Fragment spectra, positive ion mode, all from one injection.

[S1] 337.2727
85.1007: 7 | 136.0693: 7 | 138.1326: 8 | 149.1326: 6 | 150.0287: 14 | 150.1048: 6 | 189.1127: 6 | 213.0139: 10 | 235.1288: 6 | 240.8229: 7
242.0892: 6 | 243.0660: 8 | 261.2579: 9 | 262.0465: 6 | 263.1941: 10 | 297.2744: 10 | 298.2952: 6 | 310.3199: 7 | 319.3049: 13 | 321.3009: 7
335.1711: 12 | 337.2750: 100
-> Ion formula C21H37O3+; adduct and structure open. This scan alone may not settle the call. RT 6.7 min.

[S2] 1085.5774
83.0478: 9 | 111.0450: 10 <C6H7O2+> | 129.0563: 10 | 149.1283: 9 | 213.1136: 82 | 214.1199: 9 | 231.1225: 100 <C11H19O5+> | 233.1341: 21 | 341.1486: 9 | 377.1785: 26 <C17H29O9+>
383.2823: 12 | 393.1787: 19 | 401.2921: 21 <C22H41O6+> | 420.1609: 14 <C18H28O11+•> | 498.3712: 9 | 539.2354: 54 | 555.1273: 9 | 604.4363: 9 | 613.3951: 13 <C33H57O10+> | 672.2091: 8
704.1885: 9 | 704.9601: 8 | 740.0027: 8 | 759.4659: 9 | 779.8647: 9 | 921.5196: 14 <C49H77O16+> | 935.4003: 10 | 939.5252: 16 <C49H79O17+>
-> C51H89O24+; most likely C51H88O24 as [M+H]+. No structure assigned. Class: Organooxygen compounds. This scan alone may not settle the call. RT 6.3 min.

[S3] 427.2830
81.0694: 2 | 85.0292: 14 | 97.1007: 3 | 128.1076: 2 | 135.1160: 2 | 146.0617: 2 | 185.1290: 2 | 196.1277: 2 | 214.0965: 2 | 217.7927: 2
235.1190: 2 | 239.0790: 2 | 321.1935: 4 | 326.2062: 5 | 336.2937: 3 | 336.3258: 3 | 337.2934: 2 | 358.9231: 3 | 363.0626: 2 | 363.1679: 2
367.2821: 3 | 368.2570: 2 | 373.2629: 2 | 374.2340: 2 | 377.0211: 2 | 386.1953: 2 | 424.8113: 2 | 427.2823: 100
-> Ion formula probably C25H40NaO4+. This scan alone may not settle the call. RT 6.9 min.

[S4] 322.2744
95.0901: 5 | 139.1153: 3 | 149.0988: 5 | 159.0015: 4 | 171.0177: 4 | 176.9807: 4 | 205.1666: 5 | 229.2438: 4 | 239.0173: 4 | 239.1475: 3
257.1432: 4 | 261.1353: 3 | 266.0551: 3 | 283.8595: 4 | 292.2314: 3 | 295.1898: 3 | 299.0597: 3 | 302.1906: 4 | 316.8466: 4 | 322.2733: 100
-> Ion formula C18H37NNaO2+; adduct and structure open. Another ion of the same compound would help confirm this. RT 6.6 min.

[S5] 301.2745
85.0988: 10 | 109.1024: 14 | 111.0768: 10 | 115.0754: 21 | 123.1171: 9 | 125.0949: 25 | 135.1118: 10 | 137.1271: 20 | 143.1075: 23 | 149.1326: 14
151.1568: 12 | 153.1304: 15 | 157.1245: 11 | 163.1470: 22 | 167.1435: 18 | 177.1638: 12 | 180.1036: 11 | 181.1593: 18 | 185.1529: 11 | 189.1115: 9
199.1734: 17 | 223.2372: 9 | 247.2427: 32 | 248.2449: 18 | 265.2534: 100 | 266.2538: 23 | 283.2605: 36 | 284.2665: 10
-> Ion formula C18H37O3+; adduct and structure open. RT 6.3 min.

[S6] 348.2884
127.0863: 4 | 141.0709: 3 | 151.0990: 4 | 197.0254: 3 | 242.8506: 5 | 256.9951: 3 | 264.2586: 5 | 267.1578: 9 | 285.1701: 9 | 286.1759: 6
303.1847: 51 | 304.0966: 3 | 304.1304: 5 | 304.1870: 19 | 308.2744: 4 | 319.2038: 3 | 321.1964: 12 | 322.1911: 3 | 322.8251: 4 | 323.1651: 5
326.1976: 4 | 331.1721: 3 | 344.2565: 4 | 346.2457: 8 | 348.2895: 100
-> Ion formula probably C22H38NO2+. This scan alone may not settle the call. RT 6.8 min.

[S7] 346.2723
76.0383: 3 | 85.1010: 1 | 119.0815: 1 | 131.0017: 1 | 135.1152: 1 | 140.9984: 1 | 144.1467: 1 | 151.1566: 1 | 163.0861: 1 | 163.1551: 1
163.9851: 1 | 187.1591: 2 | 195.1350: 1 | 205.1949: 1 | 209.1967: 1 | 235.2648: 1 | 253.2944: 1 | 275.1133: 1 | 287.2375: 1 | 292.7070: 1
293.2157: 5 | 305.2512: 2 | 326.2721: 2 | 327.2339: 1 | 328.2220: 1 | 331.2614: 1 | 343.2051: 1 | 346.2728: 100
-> Ion formula probably C22H36NO2+. This scan alone may not settle the call. RT 6.4 min.

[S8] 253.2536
81.0687: 5 | 85.0651: 6 <C5H9O+> | 104.1037: 4 | 110.1067: 5 | 123.1175: 49 <C9H15+> | 125.1322: 8 <C9H17+> | 138.1339: 5 | 141.1265: 67 <C9H17O+> | 142.1337: 6 | 162.1381: 8
166.1691: 6 | 181.1819: 5 | 197.1899: 5 <C13H25O+> | 200.0868: 7 | 201.0005: 8 | 213.0801: 5 | 219.0135: 8 | 235.0348: 6 | 235.2428: 6 <C17H31+> | 236.2453: 5
238.1019: 8 | 253.2527: 100 <C17H33O+ precursor>
-> Ion formula probably C17H33O+. RT 6.5 min.
Ranked candidates for C17H32O [M+H]+: Siphonarienone, CCCC(C)CC(C)CC(C)C=C(C)C(=O)CC: 0.17; CCCCCCC=CCCC(=O)CCCCCC (in silico): 0.05; none of these: 0.78

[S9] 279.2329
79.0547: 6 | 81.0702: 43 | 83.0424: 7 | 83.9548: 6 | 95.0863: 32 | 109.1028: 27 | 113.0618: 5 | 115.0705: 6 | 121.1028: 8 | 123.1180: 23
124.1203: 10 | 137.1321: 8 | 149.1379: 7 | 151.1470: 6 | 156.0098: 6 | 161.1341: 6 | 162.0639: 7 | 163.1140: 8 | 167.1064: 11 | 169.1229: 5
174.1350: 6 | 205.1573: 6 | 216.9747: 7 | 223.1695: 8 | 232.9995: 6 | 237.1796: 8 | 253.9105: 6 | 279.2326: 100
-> Ion formula C18H31O2+; adduct and structure open. RT 6.8 min.

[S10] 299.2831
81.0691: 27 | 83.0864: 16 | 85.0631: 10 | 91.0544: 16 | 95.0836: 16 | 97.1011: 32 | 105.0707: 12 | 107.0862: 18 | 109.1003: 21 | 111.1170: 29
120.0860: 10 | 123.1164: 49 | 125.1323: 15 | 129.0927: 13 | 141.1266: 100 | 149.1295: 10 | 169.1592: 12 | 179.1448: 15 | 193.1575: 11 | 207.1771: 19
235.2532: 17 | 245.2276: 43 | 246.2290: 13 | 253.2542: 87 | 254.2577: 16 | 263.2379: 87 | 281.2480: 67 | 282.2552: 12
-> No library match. Formula: undetermined. Neutral losses: NH3 to 282.2552. Fragments with one fitting formula: 97.1011 C7H13+, 91.0544 C7H7+, 83.0864 C6H11+, 81.0691 C6H9+. RT 6.5 min.

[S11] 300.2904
79.0512: 1 | 85.1005: 3 <C6H13+> | 95.0844: 4 | 97.1005: 2 <C7H13+> | 109.1019: 1 <C8H13+> | 111.0802: 1 <C7H11O+> | 111.1171: 1 <C8H15+> | 123.1153: 2 | 125.1347: 2 | 127.1486: 1 <C9H19+>
133.1026: 1 | 137.0936: 1 | 137.1322: 1 <C10H17+> | 149.1398: 1 | 165.1273: 1 <C11H17O+> | 225.2211: 1 <C15H29O+> | 228.9786: 1 | 239.2351: 2 | 240.2394: 1 | 282.2795: 8 <C18H36NO+>
282.7745: 1 | 283.2257: 1 | 283.2647: 11 <C18H35O2+> | 284.2648: 2 | 287.1539: 1 | 298.2852: 1 | 298.3489: 2 | 300.2914: 100 <C18H38NO2+ precursor>
-> C18H38NO2+; most likely C18H37NO2 as [M+H]+. No structure assigned. RT 6.6 min.

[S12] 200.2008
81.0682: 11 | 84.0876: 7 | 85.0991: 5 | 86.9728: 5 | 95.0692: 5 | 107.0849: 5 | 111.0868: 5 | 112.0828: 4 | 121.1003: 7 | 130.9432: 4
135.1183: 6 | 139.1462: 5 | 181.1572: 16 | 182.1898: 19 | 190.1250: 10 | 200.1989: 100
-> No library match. Formula: undetermined. Neutral losses: H2O to 182.1898. RT 6.4 min.

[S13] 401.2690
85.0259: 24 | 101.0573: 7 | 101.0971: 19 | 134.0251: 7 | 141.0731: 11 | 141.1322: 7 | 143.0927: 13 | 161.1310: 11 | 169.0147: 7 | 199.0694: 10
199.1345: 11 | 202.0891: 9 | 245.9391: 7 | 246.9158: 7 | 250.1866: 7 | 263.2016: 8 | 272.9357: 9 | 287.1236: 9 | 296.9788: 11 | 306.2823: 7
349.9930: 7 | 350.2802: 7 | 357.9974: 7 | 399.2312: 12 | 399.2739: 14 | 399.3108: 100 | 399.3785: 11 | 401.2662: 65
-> Ion formula probably C23H38NaO4+. Another ion of the same compound would help confirm this. RT 6.7 min.

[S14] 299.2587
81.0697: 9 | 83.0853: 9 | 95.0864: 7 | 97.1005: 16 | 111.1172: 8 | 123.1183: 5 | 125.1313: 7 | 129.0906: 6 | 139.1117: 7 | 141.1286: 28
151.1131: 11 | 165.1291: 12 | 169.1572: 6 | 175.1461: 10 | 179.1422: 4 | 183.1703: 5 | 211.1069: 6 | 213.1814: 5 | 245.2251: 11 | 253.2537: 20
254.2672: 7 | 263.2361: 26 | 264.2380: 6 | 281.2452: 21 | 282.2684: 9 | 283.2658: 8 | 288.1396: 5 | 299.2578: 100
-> Ion formula C18H35O3+; adduct and structure open. RT 6.5 min.

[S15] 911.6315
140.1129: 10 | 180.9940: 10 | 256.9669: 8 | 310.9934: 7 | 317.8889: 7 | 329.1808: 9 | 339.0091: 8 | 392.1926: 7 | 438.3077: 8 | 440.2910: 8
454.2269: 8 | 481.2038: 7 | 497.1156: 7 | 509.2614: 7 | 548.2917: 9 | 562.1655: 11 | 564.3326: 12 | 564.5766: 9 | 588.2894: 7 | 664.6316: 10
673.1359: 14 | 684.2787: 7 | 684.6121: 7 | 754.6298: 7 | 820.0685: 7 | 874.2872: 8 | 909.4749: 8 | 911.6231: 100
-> Ion formula C45H92NaO16+; adduct and structure open. Another ion of the same compound would help confirm this. RT 6.2 min.

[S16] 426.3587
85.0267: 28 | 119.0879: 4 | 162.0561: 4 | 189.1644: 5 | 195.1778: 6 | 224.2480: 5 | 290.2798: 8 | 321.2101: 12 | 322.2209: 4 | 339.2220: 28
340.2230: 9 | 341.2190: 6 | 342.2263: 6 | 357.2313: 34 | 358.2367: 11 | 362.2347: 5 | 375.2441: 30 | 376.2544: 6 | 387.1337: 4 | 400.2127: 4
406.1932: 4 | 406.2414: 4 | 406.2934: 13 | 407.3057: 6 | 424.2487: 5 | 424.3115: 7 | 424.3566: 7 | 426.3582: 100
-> Ion formula C25H48NO4+; adduct and structure open. This scan alone may not settle the call. Much of the strong signal is not assigned to this ion. RT 6.4 min.

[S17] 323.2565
81.0696: 1 <C6H9+> | 83.0856: 1 <C6H11+> | 85.1008: 1 <C6H13+> | 95.0856: 1 <C7H11+> | 97.1006: 1 <C7H13+> | 111.0807: 1 <C7H11O+> | 121.1007: 2 <C9H13+> | 129.0911: 1 <C7H13O2+> | 135.1182: 1 | 139.1123: 1 <C9H15O+>
143.1086: 1 | 149.1346: 1 | 153.1273: 2 <C10H17O+> | 163.1482: 1 <C12H19+> | 177.1637: 1 <C13H21+> | 181.1604: 1 | 185.1544: 1 <C11H21O2+> | 191.1815: 1 | 195.1765: 1 | 199.1703: 1 <C12H23O2+>
213.1864: 1 | 247.2421: 4 <C18H31+> | 248.2475: 1 | 265.2533: 8 <C18H33O+> | 266.2564: 1 | 283.2632: 12 <C18H35O2+> | 284.2683: 1 | 323.2566: 100 <C18H36NaO3+ precursor>
-> Ion formula probably C18H36NaO3+. RT 6.3 min.

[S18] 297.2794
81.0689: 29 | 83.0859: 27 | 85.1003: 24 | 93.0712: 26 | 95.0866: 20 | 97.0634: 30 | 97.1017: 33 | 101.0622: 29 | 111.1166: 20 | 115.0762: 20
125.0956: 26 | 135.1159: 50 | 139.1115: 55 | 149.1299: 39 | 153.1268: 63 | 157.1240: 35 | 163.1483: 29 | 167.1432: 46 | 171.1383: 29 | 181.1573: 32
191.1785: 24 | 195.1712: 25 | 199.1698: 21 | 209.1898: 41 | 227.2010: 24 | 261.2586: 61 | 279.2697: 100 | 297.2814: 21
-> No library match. Candidate ion formulas, none certain: C19H37O2+, score 0.96. If right, neutral C19H36O2, [M+H]+. If C19H37O2+: fragment formulas: 279.2697 C19H35O+, 261.2586 C19H33+, 227.2010 C14H27O2+, 209.1898 C14H25O+, 199.1698 C12H23O2+, 171.1383 C10H19O2+, 167.1432 C11H19O+, 163.1483 C12H19+, 153.1268 C10H17O+, 139.1115 C9H15O+, 135.1159 C10H15+, 125.0956 C8H13O+, 115.0762 C6H11O2+, 111.1166 C8H15+, 97.1017 C7H13+, 85.1003 C6H13+, 83.0859 C6H11+, 81.0689 C6H9+. Neutral losses: 2 H2O to 261.2586. RT 6.7 min.

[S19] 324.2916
81.0699: 11 <C6H9+> | 83.0853: 13 <C6H11+> | 95.0855: 14 <C7H11+> | 97.0649: 10 <C6H9O+> | 97.1012: 11 <C7H13+> | 107.0869: 8 | 109.1025: 22 | 111.1155: 7 | 121.1034: 14 | 125.0955: 20 <C8H13O+>
135.1154: 11 | 139.1122: 16 <C9H15O+> | 141.1655: 8 | 149.1294: 10 | 153.1263: 20 | 157.1225: 11 <C9H17O2+> | 163.1499: 15 | 177.1660: 9 | 181.1584: 12 <C12H21O+> | 199.2036: 8
205.1945: 7 <C15H25+> | 227.2023: 10 | 247.2428: 37 <C18H31+> | 265.2534: 60 <C18H33O+> | 266.2566: 12 | 283.2635: 100 <C18H35O2+> | 284.2697: 16 | 324.2892: 74 <C20H38NO2+ precursor>
-> Ion formula probably C20H38NO2+. RT 6.4 min.

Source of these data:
Sample origin: Homo sapiens
Acquired on: impact
Study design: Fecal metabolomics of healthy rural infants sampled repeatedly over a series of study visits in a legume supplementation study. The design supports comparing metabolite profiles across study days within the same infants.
Sample: method: C18 reverse phase, ESI positive, Maxis Impact HD; extract: ethanol-water (9:1); time: day 12; material: feces; clinical group: healthy
Title: Malawi Legume Study
Keywords: Stool, metabolomics
